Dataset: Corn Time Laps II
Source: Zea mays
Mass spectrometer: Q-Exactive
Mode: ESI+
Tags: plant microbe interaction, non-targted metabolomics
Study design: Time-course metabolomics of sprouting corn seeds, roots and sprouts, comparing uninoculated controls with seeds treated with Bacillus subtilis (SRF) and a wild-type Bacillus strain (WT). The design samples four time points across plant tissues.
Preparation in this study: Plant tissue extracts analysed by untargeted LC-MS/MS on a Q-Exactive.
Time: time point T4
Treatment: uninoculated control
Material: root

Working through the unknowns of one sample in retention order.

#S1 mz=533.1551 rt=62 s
[299.0692,323] C12H15N2O5S+|[251.0479,289]|[233.0591,132]|[210.0224,362] C9H8NO3S+|
[198.0219,398] C8H8NO3S+|[196.0428,999] C9H10NO2S+|[177.0329,878]|[170.0270,147] C7H8NO2S+|
[166.0498,151] C8H8NO3+|[130.0499,223] C5H8NO3+
Result: Likely formula C20H28N4O11S ([M+H]+, ion C20H29N4O11S+).

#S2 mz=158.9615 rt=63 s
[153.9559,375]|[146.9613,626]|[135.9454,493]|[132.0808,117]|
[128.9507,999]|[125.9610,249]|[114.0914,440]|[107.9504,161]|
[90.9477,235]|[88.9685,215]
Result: Likely inorganic or metal-containing ion.

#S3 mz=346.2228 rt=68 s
[346.2229,479] precursor|[146.9184,35]|[123.1167,193] C9H15+|[102.0914,999] C5H12NO+
Result: Likely formula C17H31NO6 ([M+H]+, ion C17H32NO6+). A better scan would help confirm this.
Ranked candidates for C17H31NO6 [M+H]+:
CC1(C)CC(OC(=O)CCC(=O)OCCO)CC(C)(C)N1CCO (in silico), p=0.14
CC1(C)CC(OCCOC(=O)CCC(=O)O)CC(C)(C)N1CCO (in silico), p=0.05
not listed, p=0.81

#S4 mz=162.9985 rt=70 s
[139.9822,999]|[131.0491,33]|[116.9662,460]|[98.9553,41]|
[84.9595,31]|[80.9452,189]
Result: Likely inorganic or metal-containing ion.

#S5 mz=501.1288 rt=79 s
[261.0526,86]|[207.0437,69]|[189.0330,999]|[171.0228,82]|
[166.0501,80] C8H8NO3+|[162.0223,77] C5H8NO3S+|[143.0275,288] C5H7N2OS+|[138.0547,100] C7H8NO2+|
[104.0166,204] C3H6NOS+|[76.0218,92] C2H6NS+
Result: Tentative composition C19H25N4O10S+.

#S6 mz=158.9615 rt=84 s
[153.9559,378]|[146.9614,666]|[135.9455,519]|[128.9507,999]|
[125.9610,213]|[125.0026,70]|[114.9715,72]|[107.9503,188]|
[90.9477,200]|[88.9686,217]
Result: Likely inorganic or metal-containing ion.

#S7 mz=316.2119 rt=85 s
[316.2118,999] precursor|[216.1233,923] C10H18NO4+|[176.0919,194] C7H14NO4+|[159.0654,206] C7H11O4+|
[123.1168,33]|[115.0393,37]|[102.0913,60] C5H12NO+|[99.0441,39] C5H7O2+|
[85.0650,54] C5H9O+|[84.0808,40] C5H10N+
Result: Tentatively COC(=O)CCC(=O)OCCN1C(C)(C)CC(O)CC1(C)C (C16H29NO5, [M+H]+).
Ranked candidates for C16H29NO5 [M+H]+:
COC(=O)CCC(=O)OCCN1C(C)(C)CC(O)CC1(C)C, p=0.66
C=C(CC(=O)OC)OOCCN1C(C)(C)CC(O)CC1(C)C, p=0.06
COC(=O)CCC(=O)OCCN1C(C)(C)CCC(O)C1(C)C, p=0.03
not listed, p=0.25

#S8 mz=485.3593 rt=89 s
[485.3582,848] precursor|[302.1956,126] C15H28NO5+|[250.7627,34]|[184.1696,61] C11H22NO+|
[128.1072,33]|[123.1166,60] C9H15+|[102.0914,999] C5H12NO+|[84.0809,46] C5H10N+ tetrahydropyridinium (piperidine type)|
[81.0700,31]|[77.8819,27]
Result: [M+H]+ of C26H48N2O6, probably CC1(C)CC(OC(=O)CCC(=O)OC2CC(C)(C)N(CCO)C(C)(C)C2)CC(C)(C)N1CCO.
Ranked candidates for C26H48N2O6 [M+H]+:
CC1(C)CC(OC(=O)CCC(=O)OC2CC(C)(C)N(CCO)C(C)(C)C2)CC(C)(C)N1CCO, p=0.72
CCON1C(C)(C)CC(OC(=O)CCC(=O)OC2CC(C)(C)N(OCC)C(C)(C)C2)CC1(C)C, p=0.04
not listed, p=0.24
